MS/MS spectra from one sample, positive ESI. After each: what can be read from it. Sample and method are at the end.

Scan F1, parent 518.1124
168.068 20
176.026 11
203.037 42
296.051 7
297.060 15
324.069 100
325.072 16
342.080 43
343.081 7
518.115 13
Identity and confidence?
Main product ions: 324.069 C18H12ClFN3+, 203.037 C11H8ClN2+. [M+H]+ of C24H21ClFN3O7; a weak lead is 1-hydroxymidazolam beta-glucuronide, O=C(O)C1OC(OCc2ncc3n2-c2ccc(Cl)cc2C(c2ccccc2F)=NC3)C(O)C(O)C1O or something close to it. Confidence 0.62. tR 8.3 min.
Ranked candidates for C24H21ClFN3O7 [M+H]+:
- 1-hydroxymidazolam beta-glucuronide, O=C(O)C1OC(OCc2ncc3n2-c2ccc(Cl)cc2C(c2ccccc2F)=NC3)C(O)C(O)C1O, p=0.62
- O=C(O)C1OC(OCc2cnc3n2-c2ccc(Cl)cc2C(c2ccccc2F)=NC3)C(O)C(O)C1O, p=0.08
- 4-hydroxymidazolam beta-glucuronide, Cc1ncc2n1-c1ccc(Cl)cc1C(c1ccccc1F)=NC2OC1OC(C(=O)O)C(O)C(O)C1O, p=0.07
- not listed, p=0.23

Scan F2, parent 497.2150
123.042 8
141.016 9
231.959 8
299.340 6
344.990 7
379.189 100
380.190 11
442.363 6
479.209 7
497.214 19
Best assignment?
[M+Na]+ of C26H34O8; a weak lead is Methylprednisolone hemisuccinate, CC1CC2C(C(O)CC3(C)C2CCC3(O)C(=O)COC(=O)CCC(=O)O)C2(C)C=CC(=O)C=C12 or something close to it. Confidence 0.62. tR 11.3 min.
Ranked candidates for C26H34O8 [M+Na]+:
- Methylprednisolone hemisuccinate, CC1CC2C(C(O)CC3(C)C2CCC3(O)C(=O)COC(=O)CCC(=O)O)C2(C)C=CC(=O)C=C12, p=0.35
- CC1CC2C(C(O)CC3(C)C2CCC3(OC(=O)CCC(=O)O)C(=O)CO)C2(C)C=CC(=O)C=C12, p=0.24
- CC1CC2C(C(OC(=O)CCC(=O)O)CC3(C)C2CCC3(O)C(=O)CO)C2(C)C=CC(=O)C=C12, p=0.10
- CC1=CC(=O)C=C2CCC3C(C(O)CC4(C)C3CCC4(O)C(=O)COC(=O)CCC(=O)O)C12C, p=0.06
- not listed, p=0.25

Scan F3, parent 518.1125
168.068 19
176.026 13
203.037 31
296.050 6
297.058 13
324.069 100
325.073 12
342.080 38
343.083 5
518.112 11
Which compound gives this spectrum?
[M+H]+ of C24H21ClFN3O7; a weak lead is 1-hydroxymidazolam beta-glucuronide, O=C(O)C1OC(OCc2ncc3n2-c2ccc(Cl)cc2C(c2ccccc2F)=NC3)C(O)C(O)C1O or something close to it. Confidence 0.61. tR 8.4 min.
Ranked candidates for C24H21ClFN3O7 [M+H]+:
- 1-hydroxymidazolam beta-glucuronide, O=C(O)C1OC(OCc2ncc3n2-c2ccc(Cl)cc2C(c2ccccc2F)=NC3)C(O)C(O)C1O, p=0.61
- O=C(O)C1OC(OCc2cnc3n2-c2ccc(Cl)cc2C(c2ccccc2F)=NC3)C(O)C(O)C1O, p=0.08
- 4-hydroxymidazolam beta-glucuronide, Cc1ncc2n1-c1ccc(Cl)cc1C(c1ccccc1F)=NC2OC1OC(C(=O)O)C(O)C(O)C1O, p=0.07
- not listed, p=0.24

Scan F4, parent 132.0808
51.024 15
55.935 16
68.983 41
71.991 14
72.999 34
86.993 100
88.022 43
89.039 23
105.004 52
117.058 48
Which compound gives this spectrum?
The ion is C9H10N+. This scan alone may not settle the call. Some main peaks are unassigned, so the spectrum may be mixed. tR 5.3 min.

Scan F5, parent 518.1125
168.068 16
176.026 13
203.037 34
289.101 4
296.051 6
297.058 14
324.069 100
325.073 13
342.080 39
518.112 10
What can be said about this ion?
Peaks explained: 324.069 C18H12ClFN3+, 297.058 C17H11ClFN2+, 296.051 C11H10N3O7+, 203.037 C11H8ClN2+. [M+H]+ of C24H21ClFN3O7; a weak lead is 1-hydroxymidazolam beta-glucuronide, O=C(O)C1OC(OCc2ncc3n2-c2ccc(Cl)cc2C(c2ccccc2F)=NC3)C(O)C(O)C1O or something close to it. Class: Benzodiazepines. Confidence 0.61. tR 8.5 min.
Ranked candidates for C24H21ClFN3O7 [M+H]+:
- 1-hydroxymidazolam beta-glucuronide, O=C(O)C1OC(OCc2ncc3n2-c2ccc(Cl)cc2C(c2ccccc2F)=NC3)C(O)C(O)C1O, p=0.61
- O=C(O)C1OC(OCc2cnc3n2-c2ccc(Cl)cc2C(c2ccccc2F)=NC3)C(O)C(O)C1O, p=0.08
- 4-hydroxymidazolam beta-glucuronide, Cc1ncc2n1-c1ccc(Cl)cc1C(c1ccccc1F)=NC2OC1OC(C(=O)O)C(O)C(O)C1O, p=0.07
- not listed, p=0.24

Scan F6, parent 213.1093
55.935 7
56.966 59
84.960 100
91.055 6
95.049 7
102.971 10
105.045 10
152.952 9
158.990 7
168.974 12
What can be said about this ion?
Best ion formula, uncertain: C9H18NaO4+. The call may need more than this one scan. Some main peaks are unassigned, so the spectrum may be mixed. tR 7.7 min.

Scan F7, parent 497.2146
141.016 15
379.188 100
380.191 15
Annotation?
Peaks explained: 379.188 C22H28NaO4+, 141.016 C4H6NaO4+. [M+Na]+ of C26H34O8; a weak lead is Methylprednisolone hemisuccinate, CC1CC2C(C(O)CC3(C)C2CCC3(O)C(=O)COC(=O)CCC(=O)O)C2(C)C=CC(=O)C=C12 or something close to it. Confidence 0.64. tR 11.4 min.
Ranked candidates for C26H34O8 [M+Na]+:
- Methylprednisolone hemisuccinate, CC1CC2C(C(O)CC3(C)C2CCC3(O)C(=O)COC(=O)CCC(=O)O)C2(C)C=CC(=O)C=C12, p=0.36
- CC1CC2C(C(O)CC3(C)C2CCC3(OC(=O)CCC(=O)O)C(=O)CO)C2(C)C=CC(=O)C=C12, p=0.24
- CC1CC2C(C(OC(=O)CCC(=O)O)CC3(C)C2CCC3(O)C(=O)CO)C2(C)C=CC(=O)C=C12, p=0.10
- CC1=CC(=O)C=C2CCC3C(C(O)CC4(C)C3CCC4(O)C(=O)COC(=O)CCC(=O)O)C12C, p=0.06
- not listed, p=0.24

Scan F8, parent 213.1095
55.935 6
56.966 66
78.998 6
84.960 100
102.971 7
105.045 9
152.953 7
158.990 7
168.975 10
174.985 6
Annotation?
Best ion formula, uncertain: C9H18NaO4+. The call may need more than this one scan. Some main peaks are unassigned, so the spectrum may be mixed. tR 7.7 min.

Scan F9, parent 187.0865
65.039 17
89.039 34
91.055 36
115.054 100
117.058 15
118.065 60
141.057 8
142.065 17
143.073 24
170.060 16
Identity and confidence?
Fragment formulas: 118.065 C8H8N+, 115.054 C9H7+, 91.055 C7H7+, 89.039 C7H5+. C11H11N2O+; most likely C11H10N2O as [M+H]+. No structure assigned. Confidence 0.82. tR 5.3 min.
Ranked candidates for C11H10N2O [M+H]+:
- 4-(1H-indol-3-yl)azetidin-2-one, O=C1CC(c2c[nH]c3ccccc23)N1, p=0.09
- 3-(1H-indol-3-yl)prop-2-enamide, NC(=O)C=Cc1c[nH]c2ccccc12, p=0.07
- Oxonoreleagnine, OC1=NCCc2c1[nH]c1ccccc21, p=0.03
- not listed, p=0.81

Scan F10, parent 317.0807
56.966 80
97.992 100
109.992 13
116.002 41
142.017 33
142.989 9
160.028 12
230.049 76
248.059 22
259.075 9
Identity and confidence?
Likely calcium adduct ion: CaC14H17N2O4+. Confidence 0.56. tR 5.3 min.

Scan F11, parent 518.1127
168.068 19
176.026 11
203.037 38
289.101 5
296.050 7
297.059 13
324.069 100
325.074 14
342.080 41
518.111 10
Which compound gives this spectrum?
Fragment formulas: 324.069 C18H12ClFN3+, 297.059 C17H11ClFN2+, 203.037 C11H8ClN2+. [M+H]+ of C24H21ClFN3O7; a weak lead is 1-hydroxymidazolam beta-glucuronide, O=C(O)C1OC(OCc2ncc3n2-c2ccc(Cl)cc2C(c2ccccc2F)=NC3)C(O)C(O)C1O or something close to it. Confidence 0.62. tR 8.6 min.
Ranked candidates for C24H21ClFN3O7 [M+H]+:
- 1-hydroxymidazolam beta-glucuronide, O=C(O)C1OC(OCc2ncc3n2-c2ccc(Cl)cc2C(c2ccccc2F)=NC3)C(O)C(O)C1O, p=0.62
- O=C(O)C1OC(OCc2cnc3n2-c2ccc(Cl)cc2C(c2ccccc2F)=NC3)C(O)C(O)C1O, p=0.08
- 4-hydroxymidazolam beta-glucuronide, Cc1ncc2n1-c1ccc(Cl)cc1C(c1ccccc1F)=NC2OC1OC(C(=O)O)C(O)C(O)C1O, p=0.07
- not listed, p=0.23

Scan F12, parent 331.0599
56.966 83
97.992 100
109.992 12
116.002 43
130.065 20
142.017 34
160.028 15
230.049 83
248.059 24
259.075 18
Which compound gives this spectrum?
Likely calcium adduct ion: CaC14H15N2O5+. Confidence 0.51. tR 5.3 min.

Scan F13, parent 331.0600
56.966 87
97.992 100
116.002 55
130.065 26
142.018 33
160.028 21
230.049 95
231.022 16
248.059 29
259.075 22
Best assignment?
Likely calcium adduct ion: CaC14H15N2O5+. Confidence 0.51. tR 5.3 min.

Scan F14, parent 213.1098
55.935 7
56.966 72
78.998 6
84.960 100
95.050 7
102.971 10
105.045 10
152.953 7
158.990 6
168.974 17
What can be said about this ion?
Best ion formula, uncertain: C9H18NaO4+. The call may need more than this one scan. Some main peaks are unassigned, so the spectrum may be mixed. tR 7.5 min.

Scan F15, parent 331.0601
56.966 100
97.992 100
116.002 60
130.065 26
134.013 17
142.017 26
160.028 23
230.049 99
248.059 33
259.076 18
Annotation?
Likely calcium adduct ion: CaC14H15N2O5+. Confidence 0.51. tR 5.4 min.

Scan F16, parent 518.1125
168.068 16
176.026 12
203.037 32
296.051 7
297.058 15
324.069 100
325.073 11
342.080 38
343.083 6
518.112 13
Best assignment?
Assigned ions: 324.069 C18H12ClFN3+, 297.058 C17H11ClFN2+, 296.051 C11H10N3O7+, 203.037 C11H8ClN2+. [M+H]+ of C24H21ClFN3O7; a weak lead is 1-hydroxymidazolam beta-glucuronide, O=C(O)C1OC(OCc2ncc3n2-c2ccc(Cl)cc2C(c2ccccc2F)=NC3)C(O)C(O)C1O or something close to it. Confidence 0.62. tR 8.6 min.
Ranked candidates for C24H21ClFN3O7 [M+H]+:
- 1-hydroxymidazolam beta-glucuronide, O=C(O)C1OC(OCc2ncc3n2-c2ccc(Cl)cc2C(c2ccccc2F)=NC3)C(O)C(O)C1O, p=0.62
- O=C(O)C1OC(OCc2cnc3n2-c2ccc(Cl)cc2C(c2ccccc2F)=NC3)C(O)C(O)C1O, p=0.08
- 4-hydroxymidazolam beta-glucuronide, Cc1ncc2n1-c1ccc(Cl)cc1C(c1ccccc1F)=NC2OC1OC(C(=O)O)C(O)C(O)C1O, p=0.07
- not listed, p=0.23

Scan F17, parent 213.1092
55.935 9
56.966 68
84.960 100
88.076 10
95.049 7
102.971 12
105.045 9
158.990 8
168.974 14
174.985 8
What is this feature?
Best ion formula, uncertain: C9H18NaO4+. The call may need more than this one scan. Some main peaks are unassigned, so the spectrum may be mixed. tR 7.3 min.

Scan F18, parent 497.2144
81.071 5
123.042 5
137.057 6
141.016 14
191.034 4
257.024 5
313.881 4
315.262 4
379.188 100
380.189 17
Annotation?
Fragment formulas: 379.188 C22H28NaO4+, 191.034 C10H7O4+, 141.016 C4H6NaO4+, 137.057 C6H10NaO2+, 123.042 C5H8NaO2+, 81.071 C6H9+. [M+Na]+ of C26H34O8; a weak lead is Methylprednisolone hemisuccinate, CC1CC2C(C(O)CC3(C)C2CCC3(O)C(=O)COC(=O)CCC(=O)O)C2(C)C=CC(=O)C=C12 or something close to it. Confidence 0.63. tR 11.5 min.
Ranked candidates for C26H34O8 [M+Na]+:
- Methylprednisolone hemisuccinate, CC1CC2C(C(O)CC3(C)C2CCC3(O)C(=O)COC(=O)CCC(=O)O)C2(C)C=CC(=O)C=C12, p=0.36
- CC1CC2C(C(O)CC3(C)C2CCC3(OC(=O)CCC(=O)O)C(=O)CO)C2(C)C=CC(=O)C=C12, p=0.24
- CC1CC2C(C(OC(=O)CCC(=O)O)CC3(C)C2CCC3(O)C(=O)CO)C2(C)C=CC(=O)C=C12, p=0.10
- CC1=CC(=O)C=C2CCC3C(C(O)CC4(C)C3CCC4(O)C(=O)COC(=O)CCC(=O)O)C12C, p=0.06
- not listed, p=0.24

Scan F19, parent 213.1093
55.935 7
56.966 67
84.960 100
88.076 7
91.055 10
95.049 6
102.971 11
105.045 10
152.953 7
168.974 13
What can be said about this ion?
Best ion formula, uncertain: C9H18NaO4+. The call may need more than this one scan. Some main peaks are unassigned, so the spectrum may be mixed. tR 7.8 min.

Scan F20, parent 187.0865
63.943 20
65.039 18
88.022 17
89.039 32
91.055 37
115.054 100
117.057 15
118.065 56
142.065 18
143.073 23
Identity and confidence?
C11H11N2O+; most likely C11H10N2O as [M+H]+. No structure assigned. This scan alone may not settle the call. Confidence 0.77. tR 5.4 min.
Ranked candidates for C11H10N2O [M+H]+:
- 4-(1H-indol-3-yl)azetidin-2-one, O=C1CC(c2c[nH]c3ccccc23)N1, p=0.07
- 3-(1H-indol-3-yl)prop-2-enamide, NC(=O)C=Cc1c[nH]c2ccccc12, p=0.06
- Oxonoreleagnine, OC1=NCCc2c1[nH]c1ccccc21, p=0.03
- not listed, p=0.84

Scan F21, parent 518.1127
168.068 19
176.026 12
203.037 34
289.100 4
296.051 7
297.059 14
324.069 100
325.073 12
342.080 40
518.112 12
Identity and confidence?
Assigned ions: 324.069 C18H12ClFN3+, 297.059 C17H11ClFN2+, 203.037 C11H8ClN2+. [M+H]+ of C24H21ClFN3O7; a weak lead is 1-hydroxymidazolam beta-glucuronide, O=C(O)C1OC(OCc2ncc3n2-c2ccc(Cl)cc2C(c2ccccc2F)=NC3)C(O)C(O)C1O or something close to it. Confidence 0.62. tR 8.4 min.
Ranked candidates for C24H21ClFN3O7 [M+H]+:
- 1-hydroxymidazolam beta-glucuronide, O=C(O)C1OC(OCc2ncc3n2-c2ccc(Cl)cc2C(c2ccccc2F)=NC3)C(O)C(O)C1O, p=0.62
- O=C(O)C1OC(OCc2cnc3n2-c2ccc(Cl)cc2C(c2ccccc2F)=NC3)C(O)C(O)C1O, p=0.08
- 4-hydroxymidazolam beta-glucuronide, Cc1ncc2n1-c1ccc(Cl)cc1C(c1ccccc1F)=NC2OC1OC(C(=O)O)C(O)C(O)C1O, p=0.07
- not listed, p=0.23

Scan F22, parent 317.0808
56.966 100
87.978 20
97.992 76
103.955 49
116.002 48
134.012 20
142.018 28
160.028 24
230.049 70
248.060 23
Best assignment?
Likely calcium adduct ion: CaC14H17N2O4+. Confidence 0.56. tR 5.4 min.

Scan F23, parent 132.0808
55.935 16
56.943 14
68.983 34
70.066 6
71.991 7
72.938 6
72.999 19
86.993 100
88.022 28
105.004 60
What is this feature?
The ion is C9H10N+. This scan alone may not settle the call. Some main peaks are unassigned, so the spectrum may be mixed. tR 5.4 min.

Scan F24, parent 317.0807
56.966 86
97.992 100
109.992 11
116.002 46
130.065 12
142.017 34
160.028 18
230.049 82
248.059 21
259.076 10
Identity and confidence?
Likely calcium adduct ion: CaC14H17N2O4+. Confidence 0.56. tR 5.4 min.

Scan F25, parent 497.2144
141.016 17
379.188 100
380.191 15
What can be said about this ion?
Assigned ions: 379.188 C22H28NaO4+, 141.016 C4H6NaO4+. [M+Na]+ of C26H34O8; a weak lead is Methylprednisolone hemisuccinate, CC1CC2C(C(O)CC3(C)C2CCC3(O)C(=O)COC(=O)CCC(=O)O)C2(C)C=CC(=O)C=C12 or something close to it. Confidence 0.64. tR 11.5 min.
Ranked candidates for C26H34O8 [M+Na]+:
- Methylprednisolone hemisuccinate, CC1CC2C(C(O)CC3(C)C2CCC3(O)C(=O)COC(=O)CCC(=O)O)C2(C)C=CC(=O)C=C12, p=0.36
- CC1CC2C(C(O)CC3(C)C2CCC3(OC(=O)CCC(=O)O)C(=O)CO)C2(C)C=CC(=O)C=C12, p=0.24
- CC1CC2C(C(OC(=O)CCC(=O)O)CC3(C)C2CCC3(O)C(=O)CO)C2(C)C=CC(=O)C=C12, p=0.10
- CC1=CC(=O)C=C2CCC3C(C(O)CC4(C)C3CCC4(O)C(=O)COC(=O)CCC(=O)O)C12C, p=0.06
- not listed, p=0.24

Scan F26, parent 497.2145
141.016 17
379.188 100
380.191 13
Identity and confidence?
Peaks explained: 379.188 C22H28NaO4+, 141.016 C4H6NaO4+. [M+Na]+ of C26H34O8; a weak lead is Methylprednisolone hemisuccinate, CC1CC2C(C(O)CC3(C)C2CCC3(O)C(=O)COC(=O)CCC(=O)O)C2(C)C=CC(=O)C=C12 or something close to it. Confidence 0.64. tR 11.4 min.
Ranked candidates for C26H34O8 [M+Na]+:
- Methylprednisolone hemisuccinate, CC1CC2C(C(O)CC3(C)C2CCC3(O)C(=O)COC(=O)CCC(=O)O)C2(C)C=CC(=O)C=C12, p=0.36
- CC1CC2C(C(O)CC3(C)C2CCC3(OC(=O)CCC(=O)O)C(=O)CO)C2(C)C=CC(=O)C=C12, p=0.24
- CC1CC2C(C(OC(=O)CCC(=O)O)CC3(C)C2CCC3(O)C(=O)CO)C2(C)C=CC(=O)C=C12, p=0.10
- CC1=CC(=O)C=C2CCC3C(C(O)CC4(C)C3CCC4(O)C(=O)COC(=O)CCC(=O)O)C12C, p=0.06
- not listed, p=0.24

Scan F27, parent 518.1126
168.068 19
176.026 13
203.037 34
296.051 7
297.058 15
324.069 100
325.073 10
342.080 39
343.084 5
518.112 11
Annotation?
Fragment formulas: 324.069 C18H12ClFN3+, 297.058 C17H11ClFN2+, 203.037 C11H8ClN2+. [M+H]+ of C24H21ClFN3O7; a weak lead is 1-hydroxymidazolam beta-glucuronide, O=C(O)C1OC(OCc2ncc3n2-c2ccc(Cl)cc2C(c2ccccc2F)=NC3)C(O)C(O)C1O or something close to it. Class: Benzodiazepines. Confidence 0.61. tR 8.6 min.
Ranked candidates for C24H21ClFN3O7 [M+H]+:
- 1-hydroxymidazolam beta-glucuronide, O=C(O)C1OC(OCc2ncc3n2-c2ccc(Cl)cc2C(c2ccccc2F)=NC3)C(O)C(O)C1O, p=0.61
- O=C(O)C1OC(OCc2cnc3n2-c2ccc(Cl)cc2C(c2ccccc2F)=NC3)C(O)C(O)C1O, p=0.08
- 4-hydroxymidazolam beta-glucuronide, Cc1ncc2n1-c1ccc(Cl)cc1C(c1ccccc1F)=NC2OC1OC(C(=O)O)C(O)C(O)C1O, p=0.07
- not listed, p=0.24

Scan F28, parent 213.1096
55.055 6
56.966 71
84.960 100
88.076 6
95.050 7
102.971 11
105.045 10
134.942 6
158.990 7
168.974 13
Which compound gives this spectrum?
Best ion formula, uncertain: C9H18NaO4+. The call may need more than this one scan. Some main peaks are unassigned, so the spectrum may be mixed. tR 7.4 min.

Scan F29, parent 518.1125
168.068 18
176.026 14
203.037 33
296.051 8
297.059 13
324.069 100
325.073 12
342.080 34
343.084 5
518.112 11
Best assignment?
Main product ions: 324.069 C18H12ClFN3+, 297.059 C17H11ClFN2+, 296.051 C11H10N3O7+, 203.037 C11H8ClN2+. [M+H]+ of C24H21ClFN3O7; a weak lead is 1-hydroxymidazolam beta-glucuronide, O=C(O)C1OC(OCc2ncc3n2-c2ccc(Cl)cc2C(c2ccccc2F)=NC3)C(O)C(O)C1O or something close to it. Confidence 0.61. tR 8.3 min.
Ranked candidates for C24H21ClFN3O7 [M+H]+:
- 1-hydroxymidazolam beta-glucuronide, O=C(O)C1OC(OCc2ncc3n2-c2ccc(Cl)cc2C(c2ccccc2F)=NC3)C(O)C(O)C1O, p=0.61
- O=C(O)C1OC(OCc2cnc3n2-c2ccc(Cl)cc2C(c2ccccc2F)=NC3)C(O)C(O)C1O, p=0.08
- 4-hydroxymidazolam beta-glucuronide, Cc1ncc2n1-c1ccc(Cl)cc1C(c1ccccc1F)=NC2OC1OC(C(=O)O)C(O)C(O)C1O, p=0.07
- not listed, p=0.24

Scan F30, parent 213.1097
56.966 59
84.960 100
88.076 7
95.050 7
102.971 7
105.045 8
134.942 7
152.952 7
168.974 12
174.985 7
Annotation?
Best ion formula, uncertain: C9H18NaO4+. The call may need more than this one scan. Some main peaks are unassigned, so the spectrum may be mixed. tR 7.6 min.

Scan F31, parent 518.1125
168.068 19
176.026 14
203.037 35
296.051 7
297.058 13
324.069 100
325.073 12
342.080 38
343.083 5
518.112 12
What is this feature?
Assigned ions: 324.069 C18H12ClFN3+, 297.058 C17H11ClFN2+, 203.037 C11H8ClN2+. [M+H]+ of C24H21ClFN3O7; a weak lead is 1-hydroxymidazolam beta-glucuronide, O=C(O)C1OC(OCc2ncc3n2-c2ccc(Cl)cc2C(c2ccccc2F)=NC3)C(O)C(O)C1O or something close to it. Class: Benzodiazepines. Confidence 0.61. tR 8.4 min.
Ranked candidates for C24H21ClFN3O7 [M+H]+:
- 1-hydroxymidazolam beta-glucuronide, O=C(O)C1OC(OCc2ncc3n2-c2ccc(Cl)cc2C(c2ccccc2F)=NC3)C(O)C(O)C1O, p=0.61
- O=C(O)C1OC(OCc2cnc3n2-c2ccc(Cl)cc2C(c2ccccc2F)=NC3)C(O)C(O)C1O, p=0.08
- 4-hydroxymidazolam beta-glucuronide, Cc1ncc2n1-c1ccc(Cl)cc1C(c1ccccc1F)=NC2OC1OC(C(=O)O)C(O)C(O)C1O, p=0.07
- not listed, p=0.24

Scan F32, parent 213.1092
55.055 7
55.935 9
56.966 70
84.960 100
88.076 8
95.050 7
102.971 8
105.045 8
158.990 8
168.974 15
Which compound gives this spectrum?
Best ion formula, uncertain: C9H18NaO4+. The call may need more than this one scan. Some main peaks are unassigned, so the spectrum may be mixed. tR 7.3 min.

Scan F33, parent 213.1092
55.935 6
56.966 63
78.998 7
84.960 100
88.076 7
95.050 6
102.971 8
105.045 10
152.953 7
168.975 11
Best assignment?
Best ion formula, uncertain: C9H18NaO4+. The call may need more than this one scan. Some main peaks are unassigned, so the spectrum may be mixed. tR 7.7 min.

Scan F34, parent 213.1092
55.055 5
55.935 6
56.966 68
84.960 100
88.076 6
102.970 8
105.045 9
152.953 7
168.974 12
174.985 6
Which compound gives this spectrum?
Best ion formula, uncertain: C9H18NaO4+. The call may need more than this one scan. Some main peaks are unassigned, so the spectrum may be mixed. tR 7.6 min.

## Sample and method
Sample: method: reversed-phase C18 LC, Q Exactive, data-dependent MS/MS; run type: pooled QC
Study: MetaboLights MTBLS946 - GNPS Urinary metabolomics reveals kynurenine pathway perturbation in newborns with transposition of great arteries after surgical repair.
Keywords: GNPS Metabolomics MetaboLights
Accession: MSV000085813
